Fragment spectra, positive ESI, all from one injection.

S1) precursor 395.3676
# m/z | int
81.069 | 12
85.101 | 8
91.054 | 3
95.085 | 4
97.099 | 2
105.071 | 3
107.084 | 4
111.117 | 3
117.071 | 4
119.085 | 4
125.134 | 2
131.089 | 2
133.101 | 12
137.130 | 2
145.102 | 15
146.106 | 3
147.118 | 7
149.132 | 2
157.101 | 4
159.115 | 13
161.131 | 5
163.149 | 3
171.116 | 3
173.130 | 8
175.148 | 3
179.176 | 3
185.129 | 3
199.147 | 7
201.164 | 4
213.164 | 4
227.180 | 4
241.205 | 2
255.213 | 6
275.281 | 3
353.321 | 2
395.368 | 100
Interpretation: Ion formula probably C29H47+. Likely class: Steroids and steroid derivatives. RT = 420 s.
Peaks:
m/z 81.069 C6H9+
m/z 85.101 C6H13+
m/z 91.054 C7H7+
m/z 95.085 C7H11+
m/z 107.084 C8H11+
m/z 111.117 C8H15+
m/z 119.085 C9H11+
m/z 133.101 C10H13+
m/z 145.102 C11H13+
m/z 149.132 C11H17+
m/z 157.101 C12H13+
m/z 163.149 C12H19+
m/z 171.116 C13H15+
m/z 175.148 C13H19+
m/z 199.147 C15H19+ (loss of C14H28)
m/z 201.164 C15H21+ (loss of C14H26)
m/z 213.164 C16H21+ (loss of C13H26)
m/z 227.180 C17H23+ (loss of C12H24)
m/z 353.321 C26H41+ (loss of C3H6)
m/z 395.368 C29H47+ (precursor)
Chance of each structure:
0.19 Ikshusterol, CCC(CCC(C)C1CCC2C3C(O)C=C4CC(O)CCC4(C)C3CCC12C)C(C)C as [M+H-2H2O]+
0.04 Stigmast-4-ene-3,6-diol, CCC(CCC(C)C1CCC2C3CC(O)C4=CC(O)CCC4(C)C3CCC12C)C(C)C as [M+H-2H2O]+
0.04 CCC(CCC(C)C1CCC2C3C=CC4=CC=CCC4(C)C3CCC12C)C(C)C as [M+H]+
0.73 not listed

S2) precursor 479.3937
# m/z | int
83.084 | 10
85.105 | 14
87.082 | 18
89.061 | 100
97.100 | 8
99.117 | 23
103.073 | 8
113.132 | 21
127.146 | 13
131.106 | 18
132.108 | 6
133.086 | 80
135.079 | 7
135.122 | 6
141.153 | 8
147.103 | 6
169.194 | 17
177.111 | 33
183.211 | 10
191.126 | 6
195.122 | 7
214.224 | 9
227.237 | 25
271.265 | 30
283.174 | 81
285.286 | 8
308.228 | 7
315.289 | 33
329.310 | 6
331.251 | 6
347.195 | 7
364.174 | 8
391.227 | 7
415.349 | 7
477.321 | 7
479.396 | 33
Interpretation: Ion C26H55O7+, likely [M+H]+ of C26H54O7; structure open. A better scan would help confirm this. RT = 422 s.
Peaks:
m/z 99.117 C7H15+
m/z 113.132 C8H17+
m/z 131.106 C7H15O2+
m/z 183.211 C13H27+
m/z 195.122 C8H19O5+
m/z 227.237 C15H31O+
m/z 283.174 C12H27O7+ (loss of C14H28)
m/z 315.289 C19H39O3+ (loss of C7H16O4)
m/z 479.396 C26H55O7+ (precursor)
Chance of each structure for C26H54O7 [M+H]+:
0.28 3,6,9,12,15,18-Hexaoxadotriacontan-1-ol, CCCCCCCCCCCCCCOCCOCCOCCOCCOCCOCCO
0.03 CCCCCCCCCCOCCOCCOCCOCCOCCOCCCCCCO
0.69 not listed

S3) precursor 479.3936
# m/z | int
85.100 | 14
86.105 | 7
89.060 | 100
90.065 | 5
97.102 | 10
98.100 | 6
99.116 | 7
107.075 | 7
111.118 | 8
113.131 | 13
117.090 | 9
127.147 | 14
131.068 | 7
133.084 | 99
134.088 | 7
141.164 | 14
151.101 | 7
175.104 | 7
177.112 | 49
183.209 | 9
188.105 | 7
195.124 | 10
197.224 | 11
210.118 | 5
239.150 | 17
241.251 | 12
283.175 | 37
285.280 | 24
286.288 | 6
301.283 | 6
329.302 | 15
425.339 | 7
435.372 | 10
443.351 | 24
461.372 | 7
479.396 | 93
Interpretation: Ion C26H55O7+, likely [M+H]+ of C26H54O7; structure open. A better scan would help confirm this. RT = 428 s.
Peaks:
m/z 85.100 C6H13+
m/z 99.116 C7H15+
m/z 111.118 C8H15+
m/z 113.131 C8H17+
m/z 117.090 C6H13O2+
m/z 127.147 C9H19+
m/z 141.164 C10H21+
m/z 283.175 C12H27O7+ (loss of C14H28)
m/z 479.396 C26H55O7+ (precursor)
Chance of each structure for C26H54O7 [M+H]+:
0.18 3,6,9,12,15,18-Hexaoxadotriacontan-1-ol, CCCCCCCCCCCCCCOCCOCCOCCOCCOCCOCCO
0.03 CCCCCCCCCCOCCOCCOCCOCCOCCOCCCCCCO
0.79 not listed

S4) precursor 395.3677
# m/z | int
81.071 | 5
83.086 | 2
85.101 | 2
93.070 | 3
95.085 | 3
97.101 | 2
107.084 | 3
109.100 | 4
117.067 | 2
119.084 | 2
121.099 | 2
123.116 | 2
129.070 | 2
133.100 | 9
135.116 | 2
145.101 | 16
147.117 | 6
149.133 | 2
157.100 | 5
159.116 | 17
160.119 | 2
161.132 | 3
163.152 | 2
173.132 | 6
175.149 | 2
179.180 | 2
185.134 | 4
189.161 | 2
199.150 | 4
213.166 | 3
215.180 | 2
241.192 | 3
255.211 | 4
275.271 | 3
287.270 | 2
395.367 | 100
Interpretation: Ion formula probably C29H47+. Likely class: Steroids and steroid derivatives. RT = 419 s.
Peaks:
m/z 83.086 C6H11+
m/z 85.101 C6H13+
m/z 93.070 C7H9+
m/z 95.085 C7H11+
m/z 97.101 C7H13+
m/z 107.084 C8H11+
m/z 123.116 C9H15+
m/z 129.070 C10H9+
m/z 133.100 C10H13+
m/z 135.116 C10H15+
m/z 145.101 C11H13+
m/z 147.117 C11H15+
m/z 149.133 C11H17+
m/z 157.100 C12H13+
m/z 159.116 C12H15+
m/z 161.132 C12H17+
m/z 173.132 C13H17+
m/z 179.180 C13H23+
m/z 255.211 C19H27+ (loss of C10H20)
m/z 395.367 C29H47+ (precursor)
Chance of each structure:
0.19 Ikshusterol, CCC(CCC(C)C1CCC2C3C(O)C=C4CC(O)CCC4(C)C3CCC12C)C(C)C as [M+H-2H2O]+
0.04 Stigmast-4-ene-3,6-diol, CCC(CCC(C)C1CCC2C3CC(O)C4=CC(O)CCC4(C)C3CCC12C)C(C)C as [M+H-2H2O]+
0.04 CCC(CCC(C)C1CCC2C3C=CC4=CC=CCC4(C)C3CCC12C)C(C)C as [M+H]+
0.73 not listed

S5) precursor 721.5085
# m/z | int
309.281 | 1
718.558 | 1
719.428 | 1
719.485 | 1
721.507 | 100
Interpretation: Ion formula probably C36H74NaO12+. Another ion of the same compound would help confirm this. RT = 416 s

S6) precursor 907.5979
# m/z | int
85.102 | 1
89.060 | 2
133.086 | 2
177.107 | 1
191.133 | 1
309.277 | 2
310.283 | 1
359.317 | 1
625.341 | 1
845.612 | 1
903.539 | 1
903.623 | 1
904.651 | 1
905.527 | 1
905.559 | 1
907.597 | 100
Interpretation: Low-mass fragments fit 133.086 C6H13O3+, 89.060 C4H9O2+. Possible markers: 133.086 (polyethylene glycol unit), 89.060 (polyethylene glycol unit). No confident formula. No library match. RT = 428 s

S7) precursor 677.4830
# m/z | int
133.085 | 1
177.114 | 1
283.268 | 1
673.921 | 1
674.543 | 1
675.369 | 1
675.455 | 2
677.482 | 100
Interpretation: Ion formula probably C34H70NaO11+. Another ion of the same compound would help confirm this. RT = 414 s

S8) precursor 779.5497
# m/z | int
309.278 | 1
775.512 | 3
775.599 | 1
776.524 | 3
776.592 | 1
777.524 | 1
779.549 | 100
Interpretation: Ion formula probably C39H80NaO13+. Another ion of the same compound would help confirm this. RT = 426 s

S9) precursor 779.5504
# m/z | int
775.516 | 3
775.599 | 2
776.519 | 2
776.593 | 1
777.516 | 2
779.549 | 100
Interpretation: Ion formula probably C39H80NaO13+. Another ion of the same compound would help confirm this. RT = 425 s

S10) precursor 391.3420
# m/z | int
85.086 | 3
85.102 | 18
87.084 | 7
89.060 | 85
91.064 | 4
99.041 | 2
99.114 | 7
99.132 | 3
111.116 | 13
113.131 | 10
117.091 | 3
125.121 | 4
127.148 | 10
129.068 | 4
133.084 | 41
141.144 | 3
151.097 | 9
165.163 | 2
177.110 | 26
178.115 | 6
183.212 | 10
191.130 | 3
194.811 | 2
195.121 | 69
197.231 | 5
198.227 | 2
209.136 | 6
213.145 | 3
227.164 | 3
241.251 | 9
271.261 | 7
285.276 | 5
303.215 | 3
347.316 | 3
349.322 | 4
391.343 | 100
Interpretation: Ion C22H47O5+, likely [M+H]+ of C22H46O5; structure open. A better scan would help confirm this. RT = 429 s.
Peaks:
m/z 111.116 C8H15+
m/z 127.148 C9H19+
m/z 195.121 C8H19O5+ (loss of C14H28)
m/z 241.251 C16H33O+ (loss of C6H14O4)
m/z 391.343 C22H47O5+ (precursor)
Chance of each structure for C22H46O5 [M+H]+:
0.28 2-[2-[2-(2-tetradecoxyethoxy)ethoxy]ethoxy]ethanol, CCCCCCCCCCCCCCOCCOCCOCCOCCO
0.05 1-[2-[2-[2-(2-heptoxyethoxy)ethoxy]ethoxy]ethoxy]heptane, CCCCCCCOCCOCCOCCOCCOCCCCCCC
0.04 1-[2-[2-[2-(2-hexoxyethoxy)ethoxy]ethoxy]ethoxy]octane, CCCCCCCCOCCOCCOCCOCCOCCCCCC
0.04 2-[2-[2-(2-tetradecan-6-yloxyethoxy)ethoxy]ethoxy]ethanol, CCCCCCCCC(CCCCC)OCCOCCOCCOCCO
0.59 not listed

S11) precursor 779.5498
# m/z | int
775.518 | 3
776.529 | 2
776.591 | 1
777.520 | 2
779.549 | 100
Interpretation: Ion formula probably C39H80NaO13+. Another ion of the same compound would help confirm this. RT = 424 s

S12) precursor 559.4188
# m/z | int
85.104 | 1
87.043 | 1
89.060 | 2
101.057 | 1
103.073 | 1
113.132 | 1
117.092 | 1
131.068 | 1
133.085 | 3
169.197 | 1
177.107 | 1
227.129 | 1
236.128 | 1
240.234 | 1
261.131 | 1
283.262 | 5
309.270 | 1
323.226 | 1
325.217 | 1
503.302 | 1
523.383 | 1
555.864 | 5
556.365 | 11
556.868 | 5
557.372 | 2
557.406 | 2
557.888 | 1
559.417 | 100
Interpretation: Low-mass fragments fit 113.132 C8H17+, 89.060 C4H9O2+. Possible markers: 89.060 (polyethylene glycol unit). No confident formula. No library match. RT = 415 s

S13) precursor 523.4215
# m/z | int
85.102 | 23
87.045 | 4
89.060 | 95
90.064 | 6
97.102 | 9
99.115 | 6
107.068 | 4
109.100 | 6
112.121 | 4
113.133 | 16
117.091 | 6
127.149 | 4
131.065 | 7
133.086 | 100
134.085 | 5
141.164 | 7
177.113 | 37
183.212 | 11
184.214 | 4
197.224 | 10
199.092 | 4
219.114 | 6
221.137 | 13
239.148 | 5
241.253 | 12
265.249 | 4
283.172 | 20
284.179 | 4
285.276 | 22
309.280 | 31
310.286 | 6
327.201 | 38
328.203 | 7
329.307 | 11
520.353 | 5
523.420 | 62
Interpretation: Ion C28H59O8+, likely [M+H]+ of C28H58O8; structure open. A better scan would help confirm this. RT = 427 s.
Peaks:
m/z 109.100 C8H13+
m/z 113.133 C8H17+
m/z 117.091 C6H13O2+
m/z 141.164 C10H21+
m/z 239.148 C10H23O6+
m/z 241.253 C16H33O+
m/z 327.201 C14H31O8+ (loss of C14H28)
m/z 523.420 C28H59O8+ (precursor)
Chance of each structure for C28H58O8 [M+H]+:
0.28 CCCCCCCCCCCCCCOCCOCCOCCOCCOCCOCCOCCO
0.72 not listed

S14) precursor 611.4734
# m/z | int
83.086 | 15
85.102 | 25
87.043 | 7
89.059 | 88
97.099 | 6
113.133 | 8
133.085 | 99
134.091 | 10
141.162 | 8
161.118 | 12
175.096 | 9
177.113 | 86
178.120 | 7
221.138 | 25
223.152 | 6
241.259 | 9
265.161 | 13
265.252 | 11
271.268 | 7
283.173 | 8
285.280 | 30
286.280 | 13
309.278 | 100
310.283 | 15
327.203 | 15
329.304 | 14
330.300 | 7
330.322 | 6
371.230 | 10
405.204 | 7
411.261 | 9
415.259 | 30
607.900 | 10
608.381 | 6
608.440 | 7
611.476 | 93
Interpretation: Low-mass fragments fit 113.133 C8H17+, 89.059 C4H9O2+, 87.043 C4H7O2+. Possible markers: 89.059 (polyethylene glycol unit). No confident formula. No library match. RT = 423 s

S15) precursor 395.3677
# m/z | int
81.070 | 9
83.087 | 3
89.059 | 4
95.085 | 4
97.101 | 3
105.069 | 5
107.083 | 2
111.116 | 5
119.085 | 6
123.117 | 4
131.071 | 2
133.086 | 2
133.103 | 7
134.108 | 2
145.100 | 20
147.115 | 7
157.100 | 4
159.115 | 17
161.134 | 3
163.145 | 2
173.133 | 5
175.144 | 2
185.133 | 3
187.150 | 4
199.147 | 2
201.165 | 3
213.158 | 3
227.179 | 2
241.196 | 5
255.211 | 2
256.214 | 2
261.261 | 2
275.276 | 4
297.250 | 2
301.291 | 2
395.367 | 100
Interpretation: Ion formula probably C29H47+. RT = 414 s
